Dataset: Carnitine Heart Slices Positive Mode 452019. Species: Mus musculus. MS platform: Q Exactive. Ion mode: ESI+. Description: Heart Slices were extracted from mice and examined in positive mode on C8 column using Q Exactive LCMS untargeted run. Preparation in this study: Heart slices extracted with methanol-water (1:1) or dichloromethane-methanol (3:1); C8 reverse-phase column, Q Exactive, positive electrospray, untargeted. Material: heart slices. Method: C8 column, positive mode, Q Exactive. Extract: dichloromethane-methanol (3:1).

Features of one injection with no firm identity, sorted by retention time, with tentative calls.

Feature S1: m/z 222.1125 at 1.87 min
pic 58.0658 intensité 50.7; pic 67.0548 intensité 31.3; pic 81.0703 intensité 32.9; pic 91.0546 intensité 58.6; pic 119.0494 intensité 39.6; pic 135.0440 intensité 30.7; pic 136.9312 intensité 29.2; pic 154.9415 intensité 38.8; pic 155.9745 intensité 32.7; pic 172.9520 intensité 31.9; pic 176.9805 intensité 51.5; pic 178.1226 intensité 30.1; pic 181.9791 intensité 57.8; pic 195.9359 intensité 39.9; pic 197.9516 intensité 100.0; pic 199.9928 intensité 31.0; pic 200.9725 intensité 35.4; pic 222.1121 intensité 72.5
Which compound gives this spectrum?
The ion is C12H16NO3+. A better scan would help confirm this.

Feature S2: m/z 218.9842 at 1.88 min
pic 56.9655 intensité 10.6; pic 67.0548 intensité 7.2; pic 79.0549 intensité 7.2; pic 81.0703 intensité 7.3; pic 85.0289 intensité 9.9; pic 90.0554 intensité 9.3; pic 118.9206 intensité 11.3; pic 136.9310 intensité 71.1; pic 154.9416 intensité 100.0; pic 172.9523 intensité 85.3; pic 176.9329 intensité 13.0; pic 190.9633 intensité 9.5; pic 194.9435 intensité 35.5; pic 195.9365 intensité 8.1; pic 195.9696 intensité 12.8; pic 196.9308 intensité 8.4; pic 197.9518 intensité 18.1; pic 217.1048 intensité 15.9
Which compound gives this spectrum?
Reads as inorganic or metal-containing ion.

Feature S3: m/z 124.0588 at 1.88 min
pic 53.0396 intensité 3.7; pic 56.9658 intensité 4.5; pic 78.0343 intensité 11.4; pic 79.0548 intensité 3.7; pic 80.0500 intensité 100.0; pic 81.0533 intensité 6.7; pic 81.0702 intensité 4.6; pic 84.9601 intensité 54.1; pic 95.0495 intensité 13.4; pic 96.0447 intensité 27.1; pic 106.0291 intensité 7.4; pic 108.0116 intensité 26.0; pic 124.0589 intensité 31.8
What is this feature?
No annotation.

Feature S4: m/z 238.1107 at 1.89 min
pic 55.0550 intensité 13.9 "C4H7+ (C5H13NO4S lost)"; pic 55.9351 intensité 12.4; pic 57.0706 intensité 12.0 "C4H9+ (C5H11NO4S lost)"; pic 67.0548 intensité 20.5 "C5H7+ (C4H13NO4S lost)"; pic 69.0704 intensité 19.7 "C5H9+ (C4H11NO4S lost)"; pic 79.0548 intensité 10.8 "C6H7+ (C3H13NO4S lost)"; pic 81.0704 intensité 19.0 "C6H9+ (C3H11NO4S lost)"; pic 93.0701 intensité 11.5 "C7H9+ (C2H11NO4S lost)"; pic 95.0858 intensité 32.1 "C7H11+ (C2H9NO4S lost)"; pic 108.0116 intensité 9.8 "C2H6NO2S+ (C7H14O2 lost)"; pic 126.0220 intensité 31.8 "C2H8NO3S+ (C7H12O lost)"; pic 137.0455 intensité 17.1; pic 154.9417 intensité 9.8; pic 164.0371 intensité 15.7 "C5H10NO3S+ (C4H10O lost)"; pic 190.1225 intensité 15.5; pic 213.9222 intensité 10.3; pic 220.1003 intensité 14.9 "C9H18NO3S+ (H2O lost)"; pic 238.1104 intensité 100.0 "precursor"
Best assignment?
Tentative composition C9H20NO4S+. This spectrum alone may not be enough to confirm it.

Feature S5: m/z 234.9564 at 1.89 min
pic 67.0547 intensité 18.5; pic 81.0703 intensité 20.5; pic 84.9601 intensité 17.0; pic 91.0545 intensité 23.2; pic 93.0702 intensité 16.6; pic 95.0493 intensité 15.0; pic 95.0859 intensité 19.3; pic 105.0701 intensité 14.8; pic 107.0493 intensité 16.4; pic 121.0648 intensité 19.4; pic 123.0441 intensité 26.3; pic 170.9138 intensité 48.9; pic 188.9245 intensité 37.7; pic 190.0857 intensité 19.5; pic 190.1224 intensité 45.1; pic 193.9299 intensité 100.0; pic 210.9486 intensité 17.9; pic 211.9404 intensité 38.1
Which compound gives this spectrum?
Likely iron adduct ion: FeC5H8N2O3Cl+. A better scan would help confirm this.

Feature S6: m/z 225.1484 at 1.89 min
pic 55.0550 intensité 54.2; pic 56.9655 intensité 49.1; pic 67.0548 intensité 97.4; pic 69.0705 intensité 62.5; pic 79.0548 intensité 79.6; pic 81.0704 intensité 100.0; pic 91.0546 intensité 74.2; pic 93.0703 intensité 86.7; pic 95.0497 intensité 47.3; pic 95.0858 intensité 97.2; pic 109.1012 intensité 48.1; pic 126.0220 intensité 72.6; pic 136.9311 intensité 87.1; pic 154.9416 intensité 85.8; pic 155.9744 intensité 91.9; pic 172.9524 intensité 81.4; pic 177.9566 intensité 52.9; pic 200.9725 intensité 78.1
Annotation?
Low-mass fragments fit 109.1012 C8H13+, 95.0858 C7H11+, 95.0497 C6H7O+, 93.0703 C7H9+, 91.0546 C7H7+, 81.0704 C6H9+, 79.0548 C6H7+, 69.0705 C5H9+, 67.0548 C5H7+, 55.0550 C4H7+.

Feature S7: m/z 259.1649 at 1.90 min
pic 69.0705 intensité 21.1 "C5H9+ (C7H14N2O4 lost)"; pic 70.0658 intensité 29.6 "C4H8N+ (C8H15NO4 lost)"; pic 84.0448 intensité 37.2 "C4H6NO+ (C8H17NO3 lost)"; pic 84.0813 intensité 29.4 "C5H10N+ (C7H13NO4 lost)"; pic 86.0969 intensité 36.6 "C5H12N+ (C7H11NO4 lost)"; pic 93.0702 intensité 19.1 "C7H9+ (C5H14N2O4 lost)"; pic 95.0860 intensité 21.9 "C7H11+ (C5H12N2O4 lost)"; pic 104.1073 intensité 86.1 "C5H14NO+ (C7H9NO3 lost)"; pic 125.0001 intensité 22.7; pic 130.0499 intensité 37.5 "C5H8NO3+ (C7H15NO lost)"; pic 140.0683 intensité 22.8; pic 168.1382 intensité 52.1 "C10H18NO+ (C2H5NO3 lost)"; pic 180.0324 intensité 24.0; pic 196.1331 intensité 100.0 "C11H18NO2+ (CH5NO2 lost)"; pic 234.9514 intensité 84.4; pic 240.0528 intensité 42.5; pic 242.1380 intensité 56.3; pic 259.1679 intensité 21.1 "precursor"
Identity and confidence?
Tentative composition C12H23N2O4+. Class: Carboxylic acids and derivatives.

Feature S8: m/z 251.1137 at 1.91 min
pic 67.0548 intensité 3.8; pic 69.0705 intensité 9.3 "C5H9+ (C6H6N4O3 lost)"; pic 79.0548 intensité 4.2 "C6H7+ (C5H8N4O3 lost)"; pic 81.0703 intensité 4.0 "C6H9+ (C5H6N4O3 lost)"; pic 95.0858 intensité 4.1 "C7H11+ (C4H4N4O3 lost)"; pic 97.0651 intensité 9.5 "C6H9O+ (C5H6N4O2 lost)"; pic 118.0863 intensité 20.7 "C5H12NO2+ (C6H3N3O lost)"; pic 126.0221 intensité 5.9; pic 137.0457 intensité 100.0 "C5H5N4O+ (C6H10O2 lost)"; pic 138.0496 intensité 4.8; pic 251.1132 intensité 50.6 "precursor"
Which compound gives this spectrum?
Tentative composition C11H15N4O3+. A better scan would help confirm this.
